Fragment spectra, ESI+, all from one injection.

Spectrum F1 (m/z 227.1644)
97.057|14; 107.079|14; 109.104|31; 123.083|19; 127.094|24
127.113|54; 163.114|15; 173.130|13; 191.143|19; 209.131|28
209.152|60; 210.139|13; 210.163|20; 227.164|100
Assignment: Tentative composition C13H23O3+. RT = 7.7 min

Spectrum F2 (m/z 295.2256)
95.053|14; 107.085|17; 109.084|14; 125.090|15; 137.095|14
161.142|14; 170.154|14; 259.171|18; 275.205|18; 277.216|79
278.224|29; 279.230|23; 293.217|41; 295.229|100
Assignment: The ion is C18H31O3+. Much of the strong signal is not assigned to this ion. RT = 7.7 min

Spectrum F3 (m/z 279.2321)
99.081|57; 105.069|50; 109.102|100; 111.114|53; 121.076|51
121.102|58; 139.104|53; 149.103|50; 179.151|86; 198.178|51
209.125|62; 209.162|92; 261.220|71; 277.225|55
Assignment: Fragments with one fitting formula: 121.102 C9H13+, 109.102 C8H13+. No confident formula. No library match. RT = 7.7 min

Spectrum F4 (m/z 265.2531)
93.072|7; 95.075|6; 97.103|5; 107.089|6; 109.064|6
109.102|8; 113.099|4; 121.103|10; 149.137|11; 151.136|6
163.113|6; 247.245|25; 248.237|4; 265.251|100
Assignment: Tentative composition C18H33O+. RT = 7.8 min

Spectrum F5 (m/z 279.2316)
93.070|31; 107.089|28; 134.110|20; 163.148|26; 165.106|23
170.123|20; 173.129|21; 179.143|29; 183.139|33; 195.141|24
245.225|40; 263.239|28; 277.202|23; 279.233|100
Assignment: Tentative composition C18H31O2+. RT = 7.8 min

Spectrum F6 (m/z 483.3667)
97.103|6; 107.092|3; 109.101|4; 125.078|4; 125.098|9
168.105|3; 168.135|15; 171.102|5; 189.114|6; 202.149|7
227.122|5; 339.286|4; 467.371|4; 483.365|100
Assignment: Tentative composition C28H51O6+. Another ion of the same compound would help confirm this. RT = 7.8 min

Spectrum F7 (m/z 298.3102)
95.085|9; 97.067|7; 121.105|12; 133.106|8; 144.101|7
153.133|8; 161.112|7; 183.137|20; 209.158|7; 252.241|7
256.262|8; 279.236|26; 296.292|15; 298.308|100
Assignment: Tentative composition C19H40NO+. RT = 7.8 min

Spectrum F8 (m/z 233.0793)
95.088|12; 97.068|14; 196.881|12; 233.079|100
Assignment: Tentative composition C11H14NaO4+. Another ion of the same compound would help confirm this. RT = 7.8 min

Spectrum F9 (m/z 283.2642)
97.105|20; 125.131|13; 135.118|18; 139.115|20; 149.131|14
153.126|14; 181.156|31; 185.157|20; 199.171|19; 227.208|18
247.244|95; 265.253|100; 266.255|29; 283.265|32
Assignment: C18H35O2+; most likely C18H34O2 as [M+H]+. No structure assigned. Class: Fatty Acyls. RT = 7.8 min.
Annotated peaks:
  125.131: C9H17+ (C9H18O2 lost)
  135.118: C10H15+ (C8H20O2 lost)
  149.131: C11H17+ (C7H18O2 lost)
  153.126: C10H17O+ (C8H18O lost)
  199.171: C12H23O2+ (C6H12 lost)
  247.244: C18H31+ (2 H2O lost)
  265.253: C18H33O+ (H2O lost)
  283.265: C18H35O2+ (precursor)

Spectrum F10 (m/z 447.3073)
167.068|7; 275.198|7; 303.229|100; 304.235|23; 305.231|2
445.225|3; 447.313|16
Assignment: Tentative composition C25H44NaO5+. RT = 7.8 min.
Annotated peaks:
  167.068: C7H12NaO3+
  447.313: C25H44NaO5+ (precursor)

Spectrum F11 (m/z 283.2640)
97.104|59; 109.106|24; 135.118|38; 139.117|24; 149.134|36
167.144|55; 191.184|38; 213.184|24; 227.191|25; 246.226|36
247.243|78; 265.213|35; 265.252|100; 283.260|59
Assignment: The ion is C18H35O2+. Much of the strong signal is not assigned to this ion. RT = 7.9 min

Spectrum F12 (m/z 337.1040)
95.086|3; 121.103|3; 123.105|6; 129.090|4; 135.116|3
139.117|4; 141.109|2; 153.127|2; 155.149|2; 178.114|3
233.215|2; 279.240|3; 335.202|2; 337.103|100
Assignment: Tentative composition C18H18NaO5+. Another ion of the same compound would help confirm this. RT = 7.9 min

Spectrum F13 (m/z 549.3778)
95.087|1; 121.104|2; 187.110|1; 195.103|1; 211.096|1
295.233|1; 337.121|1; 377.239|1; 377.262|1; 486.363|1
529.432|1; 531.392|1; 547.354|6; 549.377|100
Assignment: The ion is C30H54NaO7+. Another ion of the same compound would help confirm this. RT = 7.9 min

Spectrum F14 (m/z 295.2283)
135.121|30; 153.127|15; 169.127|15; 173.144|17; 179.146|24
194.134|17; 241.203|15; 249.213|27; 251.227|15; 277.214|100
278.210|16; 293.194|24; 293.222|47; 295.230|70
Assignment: Tentative composition C18H31O3+. A better scan would help confirm this. Much of the strong signal is not assigned to this ion. RT = 7.9 min

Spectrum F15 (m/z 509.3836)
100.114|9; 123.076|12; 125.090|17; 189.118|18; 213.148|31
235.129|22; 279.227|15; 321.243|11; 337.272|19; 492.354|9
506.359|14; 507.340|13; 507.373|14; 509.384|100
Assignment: Tentative composition C30H53O6+. A better scan would help confirm this. RT = 7.9 min

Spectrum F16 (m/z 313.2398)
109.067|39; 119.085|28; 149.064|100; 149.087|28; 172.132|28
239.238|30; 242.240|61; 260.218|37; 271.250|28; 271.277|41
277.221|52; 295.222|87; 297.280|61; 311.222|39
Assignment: Precursor loses 2 H2O to 277.221, C2H2O3 to 239.238. Fragments with one fitting formula: 109.067 C7H9O+. No confident formula. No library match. RT = 7.9 min

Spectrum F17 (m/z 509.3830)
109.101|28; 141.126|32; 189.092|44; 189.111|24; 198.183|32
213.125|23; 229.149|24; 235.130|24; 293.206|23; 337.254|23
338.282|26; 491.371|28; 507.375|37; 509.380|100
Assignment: Tentative composition C30H53O6+. RT = 7.9 min

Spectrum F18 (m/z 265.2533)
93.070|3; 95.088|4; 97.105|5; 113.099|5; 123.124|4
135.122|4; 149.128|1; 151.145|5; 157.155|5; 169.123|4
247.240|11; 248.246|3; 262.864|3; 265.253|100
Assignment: Tentative composition C18H33O+. RT = 8.0 min

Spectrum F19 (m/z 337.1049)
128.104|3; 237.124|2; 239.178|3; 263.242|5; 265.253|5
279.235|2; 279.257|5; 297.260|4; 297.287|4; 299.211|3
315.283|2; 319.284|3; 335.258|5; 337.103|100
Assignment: The ion is C18H18NaO5+. Another ion of the same compound would help confirm this. RT = 8.0 min

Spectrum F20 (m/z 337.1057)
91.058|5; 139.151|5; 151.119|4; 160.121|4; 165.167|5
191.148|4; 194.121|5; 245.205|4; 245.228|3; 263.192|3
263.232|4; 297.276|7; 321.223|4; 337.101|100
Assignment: The ion is C18H18NaO5+. Another ion of the same compound would help confirm this. RT = 8.0 min

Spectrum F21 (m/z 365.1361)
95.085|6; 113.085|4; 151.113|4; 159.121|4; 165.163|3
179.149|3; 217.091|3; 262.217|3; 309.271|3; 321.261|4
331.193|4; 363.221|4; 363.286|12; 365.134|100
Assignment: Tentative composition C20H22NaO5+. Another ion of the same compound would help confirm this. RT = 8.0 min

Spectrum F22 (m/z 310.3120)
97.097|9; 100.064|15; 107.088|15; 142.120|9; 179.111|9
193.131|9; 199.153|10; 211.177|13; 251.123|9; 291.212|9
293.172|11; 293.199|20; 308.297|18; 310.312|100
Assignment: Tentative composition C20H40NO+. A better scan would help confirm this. RT = 8.1 min

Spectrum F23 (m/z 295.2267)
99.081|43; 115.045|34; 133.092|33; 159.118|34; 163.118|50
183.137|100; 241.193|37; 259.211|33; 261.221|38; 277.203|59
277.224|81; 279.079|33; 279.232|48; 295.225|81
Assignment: The ion is C18H31O3+. A better scan would help confirm this. Much of the strong signal is not assigned to this ion. RT = 8.1 min

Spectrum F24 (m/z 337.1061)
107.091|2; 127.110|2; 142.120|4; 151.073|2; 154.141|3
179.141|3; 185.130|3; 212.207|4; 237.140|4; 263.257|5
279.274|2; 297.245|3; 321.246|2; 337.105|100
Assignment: Tentative composition C18H18NaO5+. Another ion of the same compound would help confirm this. RT = 8.1 min

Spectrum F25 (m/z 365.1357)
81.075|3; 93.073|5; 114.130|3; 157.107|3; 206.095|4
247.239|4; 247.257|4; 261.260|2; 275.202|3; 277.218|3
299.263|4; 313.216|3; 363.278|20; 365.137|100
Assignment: Tentative composition C20H22NaO5+. Another ion of the same compound would help confirm this. RT = 8.1 min

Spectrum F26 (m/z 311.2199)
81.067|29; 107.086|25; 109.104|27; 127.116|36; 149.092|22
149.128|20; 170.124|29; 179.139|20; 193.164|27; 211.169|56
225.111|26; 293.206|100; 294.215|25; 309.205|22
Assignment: Tentative composition C18H31O4+. RT = 8.1 min

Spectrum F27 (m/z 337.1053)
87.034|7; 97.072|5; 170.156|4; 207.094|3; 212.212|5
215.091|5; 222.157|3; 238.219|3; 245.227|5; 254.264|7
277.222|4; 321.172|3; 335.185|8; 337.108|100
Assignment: Tentative composition C18H18NaO5+. Another ion of the same compound would help confirm this. RT = 8.1 min

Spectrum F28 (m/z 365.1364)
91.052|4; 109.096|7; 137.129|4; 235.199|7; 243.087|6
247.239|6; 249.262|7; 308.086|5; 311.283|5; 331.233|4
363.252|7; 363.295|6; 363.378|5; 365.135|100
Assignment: Tentative composition C20H22NaO5+. Another ion of the same compound would help confirm this. RT = 8.2 min

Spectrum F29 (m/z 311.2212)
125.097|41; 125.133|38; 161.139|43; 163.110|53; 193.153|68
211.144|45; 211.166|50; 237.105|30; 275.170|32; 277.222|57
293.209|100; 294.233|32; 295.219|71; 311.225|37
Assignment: Tentative composition C18H31O4+. RT = 8.2 min

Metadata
Organism or sample type: Homo sapiens
Instrument: maXis
Study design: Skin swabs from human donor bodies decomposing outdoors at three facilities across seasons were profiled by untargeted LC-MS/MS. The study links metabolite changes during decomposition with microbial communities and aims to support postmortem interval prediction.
Material: skin swab
Clinical group: deceased
Treatment: decomposition of donor body outdoors
Extract: 80% methanol
Method: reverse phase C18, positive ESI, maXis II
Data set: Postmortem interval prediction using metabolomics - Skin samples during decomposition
